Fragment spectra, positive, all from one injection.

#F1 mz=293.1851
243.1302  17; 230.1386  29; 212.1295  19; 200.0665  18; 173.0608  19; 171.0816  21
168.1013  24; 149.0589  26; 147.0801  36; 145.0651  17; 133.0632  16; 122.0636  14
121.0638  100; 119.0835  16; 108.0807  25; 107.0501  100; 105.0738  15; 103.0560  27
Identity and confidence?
C16H25N2O3+; most likely C16H24N2O3 as [M+H]+. No structure assigned. Confidence 0.83. tR 402 s.

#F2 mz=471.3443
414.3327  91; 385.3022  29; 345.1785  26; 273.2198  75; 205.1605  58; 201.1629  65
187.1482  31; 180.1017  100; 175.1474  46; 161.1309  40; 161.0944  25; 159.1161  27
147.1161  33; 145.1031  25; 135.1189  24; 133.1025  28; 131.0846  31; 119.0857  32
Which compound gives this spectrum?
Peaks explained: 273.2198 C19H29O+, 201.1629 C15H21+. Composition C30H47O4+; not identified further. tR 401 s.

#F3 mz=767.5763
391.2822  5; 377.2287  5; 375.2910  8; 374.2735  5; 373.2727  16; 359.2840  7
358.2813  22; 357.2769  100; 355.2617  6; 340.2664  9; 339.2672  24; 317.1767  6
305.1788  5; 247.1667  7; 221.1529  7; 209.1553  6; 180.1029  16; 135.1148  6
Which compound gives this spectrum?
[M+H]+ of C48H78O7; a weak lead is CC(CCC(=O)OC1CCC2(C)C(CCC3C2CC(O)C2(C)C(C(C)CCC(=O)O)CCC32)C1)C1CCC2C3CCC4CC(O)CCC4(C)C3CC(O)C12C or something close to it. Likely class: Steroids and steroid derivatives. Confidence 0.52. tR 442 s.
Chance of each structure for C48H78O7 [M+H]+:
- CC(CCC(=O)OC1CCC2(C)C(C1)CC(O)C1C2CCC2(C)C(C(C)CCC(=O)O)CCC12)C1CCC2C3C(O)CC4CC(O)CCC4(C)C3CCC12C 12%
- CC(CCC(=O)OC1CCC2(C)C(CCC3C2CC(O)C2(C)C(C(C)CCC(=O)O)CCC32)C1)C1CCC2C3CCC4CC(O)CCC4(C)C3CC(O)C12C 8%
- CC(CCC(=O)O)C1CCC2C3C(O)CC4CC(OC(=O)CCC(C)C5CCC6C7CCC8CC(O)CCC8(C)C7CC(O)C56C)CCC4(C)C3CCC12C 3%
- CC(CCC(=O)OC1CCC2(C)C(C1)CC(O)C1C2CCC2(C)C(C(C)CCC(=O)O)CCC12)C1CCC2C3CC(O)C4CC(O)CCC4(C)C3CCC12C 3%
- CC(CCC(=O)OC1CC2CC(O)CCC2(C)C2CCC3(C)C(C(C)CCC(=O)O)CCC3C12)C1CCC2C3C(O)CC4CC(O)CCC4(C)C3CCC12C 3%
- something else 71%

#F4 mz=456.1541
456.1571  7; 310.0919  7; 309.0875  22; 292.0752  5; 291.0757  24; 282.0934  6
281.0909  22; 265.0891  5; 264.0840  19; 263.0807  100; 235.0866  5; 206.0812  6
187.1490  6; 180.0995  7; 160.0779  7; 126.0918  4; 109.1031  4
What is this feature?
Fragment formulas: 309.0875 C17H13N2O4+, 291.0757 C17H11N2O3+, 263.0807 C16H11N2O2+. C26H22N3O5+; most likely C26H21N3O5 as [M+H]+. No structure assigned. Confidence 0.87. tR 423 s.
Chance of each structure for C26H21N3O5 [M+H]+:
- O=C(NC(Cc1ccccc1)C(=O)O)c1cc2c([nH]c3ccccc32)c(-c2ccc(CO)o2)n1 (in silico) 21%
- something else 79%

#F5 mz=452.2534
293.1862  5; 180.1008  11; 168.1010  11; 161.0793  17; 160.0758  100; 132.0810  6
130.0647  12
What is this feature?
Tentative composition C26H34N3O4+. Confidence 0.81. tR 415 s.

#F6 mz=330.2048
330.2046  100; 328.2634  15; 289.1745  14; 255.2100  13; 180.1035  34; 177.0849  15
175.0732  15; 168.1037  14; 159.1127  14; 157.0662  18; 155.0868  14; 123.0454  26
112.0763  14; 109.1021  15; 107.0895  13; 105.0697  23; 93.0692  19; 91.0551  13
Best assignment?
Tentative composition C20H28NO3+. This scan alone may not settle the call. tR 430 s.

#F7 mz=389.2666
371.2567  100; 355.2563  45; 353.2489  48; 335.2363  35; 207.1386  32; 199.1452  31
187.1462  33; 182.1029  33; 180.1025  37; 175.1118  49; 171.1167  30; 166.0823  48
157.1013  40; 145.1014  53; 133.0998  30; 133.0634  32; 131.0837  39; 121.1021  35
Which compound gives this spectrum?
Mass differences fit H2O to 371.2567, 2 H2O to 353.2489, 3 H2O to 335.2363. By mass alone: 171.1167 C13H15+, 157.1013 C12H13+, 145.1014 C11H13+, 121.1021 C9H13+. tR 397 s.

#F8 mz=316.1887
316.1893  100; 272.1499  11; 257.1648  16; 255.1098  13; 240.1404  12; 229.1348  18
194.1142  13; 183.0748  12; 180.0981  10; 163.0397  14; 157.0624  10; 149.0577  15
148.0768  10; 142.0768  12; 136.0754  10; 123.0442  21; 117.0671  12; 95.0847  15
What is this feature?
Composition C19H26NO3+; not identified further. This scan alone may not settle the call. tR 396 s.

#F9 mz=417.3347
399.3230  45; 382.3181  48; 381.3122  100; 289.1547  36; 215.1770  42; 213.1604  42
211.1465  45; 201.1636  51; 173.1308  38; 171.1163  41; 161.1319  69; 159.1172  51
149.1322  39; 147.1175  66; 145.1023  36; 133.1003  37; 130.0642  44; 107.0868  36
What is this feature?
Composition C27H45O3+; not identified further. tR 434 s.

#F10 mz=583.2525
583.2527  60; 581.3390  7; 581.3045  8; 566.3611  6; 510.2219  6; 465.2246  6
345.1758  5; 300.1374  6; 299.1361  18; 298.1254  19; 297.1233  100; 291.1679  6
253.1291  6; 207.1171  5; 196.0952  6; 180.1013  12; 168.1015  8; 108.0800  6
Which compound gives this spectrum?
Fragment formulas: 299.1361 C12H19N4O5+, 297.1233 C17H17N2O3+, 253.1291 C11H17N4O3+, 180.1013 C10H14NO2+, 168.1015 C9H14NO2+, 108.0800 C7H10N+. C33H35N4O6+; most likely C33H34N4O6 as [M+H]+. No structure assigned. Confidence 0.78. tR 399 s.
Chance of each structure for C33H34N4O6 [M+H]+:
- C=CC1=C(C)C(=O)NC1=Cc1[nH]c(Cc2[nH]c3c(c2CCC(=O)O)C(C)C2=C(C=C)C(=O)NC2=C3)c(CCC(=O)O)c1C 10%
- something else 90%

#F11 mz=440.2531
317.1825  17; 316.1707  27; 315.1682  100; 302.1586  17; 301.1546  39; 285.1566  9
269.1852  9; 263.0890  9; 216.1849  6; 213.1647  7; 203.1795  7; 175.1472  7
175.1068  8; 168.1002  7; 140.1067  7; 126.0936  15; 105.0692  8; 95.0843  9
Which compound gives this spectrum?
Tentative composition C25H34N3O4+. Confidence 0.51. tR 402 s.

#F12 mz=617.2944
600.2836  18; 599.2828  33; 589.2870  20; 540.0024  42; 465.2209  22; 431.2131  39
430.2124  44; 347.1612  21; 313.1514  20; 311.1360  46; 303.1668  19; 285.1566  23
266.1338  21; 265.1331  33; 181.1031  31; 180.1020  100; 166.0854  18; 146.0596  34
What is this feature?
Mass differences fit H2O to 599.2828. C34H41N4O7+; most likely C34H40N4O7 as [M+H]+. No structure assigned. This scan alone may not settle the call. Confidence 0.89. tR 398 s.

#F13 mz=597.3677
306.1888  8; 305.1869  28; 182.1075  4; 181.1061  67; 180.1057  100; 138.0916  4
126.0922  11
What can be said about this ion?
Composition C33H49N4O6+; not identified further. Likely class: Tetrapyrroles and derivatives. Confidence 0.97. tR 425 s.

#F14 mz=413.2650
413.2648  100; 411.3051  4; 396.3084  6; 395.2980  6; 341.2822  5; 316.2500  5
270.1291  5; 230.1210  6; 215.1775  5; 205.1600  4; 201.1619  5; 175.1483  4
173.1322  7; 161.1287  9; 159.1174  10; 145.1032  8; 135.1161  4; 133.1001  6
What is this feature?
Peaks explained: 205.1600 C14H21O+, 173.1322 C13H17+, 159.1174 C12H15+, 133.1001 C10H13+. Tentative composition C24H38NaO4+. tR 417 s.

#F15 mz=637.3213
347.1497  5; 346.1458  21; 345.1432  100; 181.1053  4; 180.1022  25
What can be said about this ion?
Tentative composition C34H45N4O8+. Confidence 0.64. tR 413 s.

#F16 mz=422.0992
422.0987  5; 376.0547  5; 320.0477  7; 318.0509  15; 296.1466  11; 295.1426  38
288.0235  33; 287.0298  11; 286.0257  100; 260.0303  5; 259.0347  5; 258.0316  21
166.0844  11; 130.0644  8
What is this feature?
Likely O-Des[2-aminoethyl]-O-carboxymethyl dehydroamlodipine, CCOC(=O)c1c(COCC(=O)O)nc(C)c(C(=O)OC)c1-c1ccccc1Cl (C20H20ClNO7, [M+H]+). Likely class: Benzene and substituted derivatives. Confidence 0.84. tR 400 s.
Chance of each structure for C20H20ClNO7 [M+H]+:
- O-Des[2-aminoethyl]-O-carboxymethyl dehydroamlodipine, CCOC(=O)c1c(COCC(=O)O)nc(C)c(C(=O)OC)c1-c1ccccc1Cl 84%
- something else 16%

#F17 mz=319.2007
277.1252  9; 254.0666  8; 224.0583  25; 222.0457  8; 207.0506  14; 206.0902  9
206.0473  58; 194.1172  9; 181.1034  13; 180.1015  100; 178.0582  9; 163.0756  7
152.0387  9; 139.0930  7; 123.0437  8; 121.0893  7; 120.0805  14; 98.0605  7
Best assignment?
Assigned ions: 194.1172 C11H16NO2+, 180.1015 C10H14NO2+, 120.0805 C8H10N+. C18H27N2O3+; most likely C18H26N2O3 as [M+H]+. No structure assigned. Confidence 0.86. tR 423 s.

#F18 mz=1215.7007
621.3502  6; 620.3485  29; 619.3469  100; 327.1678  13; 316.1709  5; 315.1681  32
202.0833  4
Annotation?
Tentative composition C66H96N8NaO12+. Much of the strong signal is not assigned to this ion. tR 424 s.

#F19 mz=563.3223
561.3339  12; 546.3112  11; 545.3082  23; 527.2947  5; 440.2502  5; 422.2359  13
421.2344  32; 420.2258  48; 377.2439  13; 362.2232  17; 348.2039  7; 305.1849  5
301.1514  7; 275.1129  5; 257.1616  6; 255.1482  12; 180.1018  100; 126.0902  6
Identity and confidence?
Peaks explained: 420.2258 C25H30N3O3+, 180.1018 C10H14NO2+. C32H43N4O5+; most likely C32H42N4O5 as [M+H]+. No structure assigned. Confidence 0.77. tR 401 s.

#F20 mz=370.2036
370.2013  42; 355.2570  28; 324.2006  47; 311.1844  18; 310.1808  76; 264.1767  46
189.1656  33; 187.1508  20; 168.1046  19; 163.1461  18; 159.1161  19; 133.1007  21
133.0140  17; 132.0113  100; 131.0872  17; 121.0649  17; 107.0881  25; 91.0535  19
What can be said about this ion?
Mass differences fit CH2O2 to 324.2006. Tentative composition C19H32NO4S+. This scan alone may not settle the call. Confidence 0.81. tR 420 s.

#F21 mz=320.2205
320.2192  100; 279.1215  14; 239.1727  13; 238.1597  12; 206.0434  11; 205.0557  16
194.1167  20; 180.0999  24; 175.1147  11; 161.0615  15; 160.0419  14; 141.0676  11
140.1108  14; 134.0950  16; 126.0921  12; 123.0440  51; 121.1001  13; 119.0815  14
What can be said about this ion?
By mass alone: 126.0921 C7H12NO+. tR 421 s.

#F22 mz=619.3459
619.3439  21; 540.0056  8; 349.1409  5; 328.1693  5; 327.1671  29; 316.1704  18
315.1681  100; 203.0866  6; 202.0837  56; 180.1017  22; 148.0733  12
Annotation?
Main product ions: 180.1017 C10H14NO2+, 148.0733 C7H11NNaO+. Likely Stercobilinogen, CCC1C(=O)NC(Cc2[nH]c(Cc3[nH]c(CC4NC(=O)C(C)C4CC)c(C)c3CCC(=O)O)c(CCC(=O)O)c2C)C1C (C33H48N4O6, [M+Na]+). Confidence 0.70. tR 424 s.
Chance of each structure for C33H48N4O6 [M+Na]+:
- Stercobilinogen, CCC1C(=O)NC(Cc2[nH]c(Cc3[nH]c(CC4NC(=O)C(C)C4CC)c(C)c3CCC(=O)O)c(CCC(=O)O)c2C)C1C 70%
- something else 30%

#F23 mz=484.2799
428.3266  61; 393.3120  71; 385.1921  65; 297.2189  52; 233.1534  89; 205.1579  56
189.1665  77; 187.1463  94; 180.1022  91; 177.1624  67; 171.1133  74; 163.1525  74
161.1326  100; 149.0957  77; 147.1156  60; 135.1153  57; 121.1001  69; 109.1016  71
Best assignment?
Tentative composition C27H38N3O5+. Another ion of the same compound would help confirm this. Confidence 0.54. tR 434 s.

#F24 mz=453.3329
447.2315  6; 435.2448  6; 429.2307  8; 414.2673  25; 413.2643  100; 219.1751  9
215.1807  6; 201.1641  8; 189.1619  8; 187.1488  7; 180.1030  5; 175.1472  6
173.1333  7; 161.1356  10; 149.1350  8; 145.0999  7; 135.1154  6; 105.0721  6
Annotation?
Main product ions: 219.1751 C15H23O+, 201.1641 C15H21+. Tentative composition C30H45O3+. Much of the strong signal is not assigned to this ion. tR 443 s.

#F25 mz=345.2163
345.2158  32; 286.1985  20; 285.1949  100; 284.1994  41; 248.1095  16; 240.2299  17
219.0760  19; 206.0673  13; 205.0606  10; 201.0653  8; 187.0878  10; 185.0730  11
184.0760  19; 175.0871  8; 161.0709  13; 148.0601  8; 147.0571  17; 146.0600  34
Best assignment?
Mass differences fit C2H4O2 to 285.1949. C20H29N2O3+; most likely C20H28N2O3 as [M+H]+. No structure assigned. Confidence 0.83. tR 421 s.

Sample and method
Organism: Homo sapiens
Acquired on: maXis
Preparation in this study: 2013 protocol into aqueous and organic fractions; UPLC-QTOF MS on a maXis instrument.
Method: aqueous extract, maXis
Material: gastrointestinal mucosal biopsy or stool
Data set: Human dataset
MassIVE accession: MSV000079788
